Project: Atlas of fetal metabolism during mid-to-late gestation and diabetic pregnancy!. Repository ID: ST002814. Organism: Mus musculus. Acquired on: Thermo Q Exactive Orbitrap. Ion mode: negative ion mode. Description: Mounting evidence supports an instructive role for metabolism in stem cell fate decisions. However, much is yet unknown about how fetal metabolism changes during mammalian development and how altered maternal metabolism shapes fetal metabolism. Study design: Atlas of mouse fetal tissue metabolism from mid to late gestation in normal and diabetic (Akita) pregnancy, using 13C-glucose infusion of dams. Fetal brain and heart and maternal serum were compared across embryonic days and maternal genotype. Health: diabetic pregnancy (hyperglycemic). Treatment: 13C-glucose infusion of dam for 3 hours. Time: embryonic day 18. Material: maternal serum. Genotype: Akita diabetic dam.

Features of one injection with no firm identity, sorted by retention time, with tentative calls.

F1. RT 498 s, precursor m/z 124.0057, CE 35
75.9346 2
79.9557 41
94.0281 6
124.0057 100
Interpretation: Likely inorganic or metal-containing ion. A better scan would help confirm this.

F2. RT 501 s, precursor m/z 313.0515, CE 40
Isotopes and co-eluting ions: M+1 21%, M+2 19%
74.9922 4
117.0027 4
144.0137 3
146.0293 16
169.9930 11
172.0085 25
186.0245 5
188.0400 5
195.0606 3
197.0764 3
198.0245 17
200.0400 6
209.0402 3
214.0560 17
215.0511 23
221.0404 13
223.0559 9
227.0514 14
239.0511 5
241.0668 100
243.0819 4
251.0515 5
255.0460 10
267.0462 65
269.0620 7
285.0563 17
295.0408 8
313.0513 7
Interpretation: Losses from the precursor: CO to 285.0563, CH2O2 to 267.0462, C3H2O3 to 227.0514. Tentative formulas, best first: C8H13N2O11- (score 0.89, explains 88%). Assuming C8H13N2O11-: peaks explained: 295.0408 C8H11N2O10-, 285.0563 C7H13N2O10-, 269.0620 C7H13N2O9-, 267.0462 C7H11N2O9-, 255.0460 C6H11N2O9-, 251.0515 C7H11N2O8-, 241.0668 C6H13N2O8-, 239.0511 C6H11N2O8-, 227.0514 C5H11N2O8-, 223.0559 C6H11N2O7-, 221.0404 C6H9N2O7-, 215.0511 C4H11N2O8-, 214.0560 C5H12NO8-, 200.0400 C4H10NO8-, 198.0245 C4H8NO8-, 188.0400 C3H10NO8-, 186.0245 C3H8NO8-, 169.9930 C2H4NO8-. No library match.

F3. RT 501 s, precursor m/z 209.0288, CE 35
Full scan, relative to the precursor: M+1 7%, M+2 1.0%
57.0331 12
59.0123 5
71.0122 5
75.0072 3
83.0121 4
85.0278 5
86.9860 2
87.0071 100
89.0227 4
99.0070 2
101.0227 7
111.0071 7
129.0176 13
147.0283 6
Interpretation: Composition C6H9O8-; not identified further. Some main peaks are unassigned, so the spectrum may be mixed.

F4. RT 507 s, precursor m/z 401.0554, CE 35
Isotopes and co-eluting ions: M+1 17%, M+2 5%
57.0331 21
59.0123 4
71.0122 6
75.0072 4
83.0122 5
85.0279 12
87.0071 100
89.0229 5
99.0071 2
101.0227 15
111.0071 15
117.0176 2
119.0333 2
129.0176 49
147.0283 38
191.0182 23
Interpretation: Composition C12H17O15-; not identified further. Another ion of the same compound would help confirm this. Some main peaks are unassigned, so the spectrum may be mixed.

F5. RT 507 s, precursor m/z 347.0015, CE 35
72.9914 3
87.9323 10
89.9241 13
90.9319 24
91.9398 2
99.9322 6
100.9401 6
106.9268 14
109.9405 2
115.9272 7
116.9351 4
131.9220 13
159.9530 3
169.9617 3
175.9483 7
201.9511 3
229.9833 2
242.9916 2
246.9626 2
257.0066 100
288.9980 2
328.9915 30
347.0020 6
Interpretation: Likely inorganic or metal-containing ion.

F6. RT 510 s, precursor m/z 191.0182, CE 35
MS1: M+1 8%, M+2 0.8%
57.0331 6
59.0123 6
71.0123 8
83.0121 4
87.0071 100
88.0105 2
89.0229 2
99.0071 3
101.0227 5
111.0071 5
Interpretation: Likely formula C6H8O7 ([M-H]-, ion C6H7O7-). Some main peaks are unassigned, so the spectrum may be mixed.

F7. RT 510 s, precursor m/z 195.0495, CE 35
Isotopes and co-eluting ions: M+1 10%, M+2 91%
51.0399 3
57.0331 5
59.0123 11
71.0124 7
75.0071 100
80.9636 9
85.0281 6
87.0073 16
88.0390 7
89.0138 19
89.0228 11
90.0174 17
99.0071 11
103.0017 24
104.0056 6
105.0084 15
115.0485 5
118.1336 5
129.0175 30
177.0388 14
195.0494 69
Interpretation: Composition C6H11O7-; not identified further. A better scan would help confirm this. Some main peaks are unassigned, so the spectrum may be mixed.

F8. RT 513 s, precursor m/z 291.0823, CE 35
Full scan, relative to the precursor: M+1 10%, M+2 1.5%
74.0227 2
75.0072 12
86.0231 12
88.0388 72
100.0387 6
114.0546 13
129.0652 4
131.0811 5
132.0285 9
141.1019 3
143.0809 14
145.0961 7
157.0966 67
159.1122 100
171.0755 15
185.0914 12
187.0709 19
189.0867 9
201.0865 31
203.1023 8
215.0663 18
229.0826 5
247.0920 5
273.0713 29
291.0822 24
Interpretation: [M-H]- of C10H16N2O8: EDTA, O=C(O)CN(CCN(CC(=O)O)CC(=O)O)CC(=O)O.
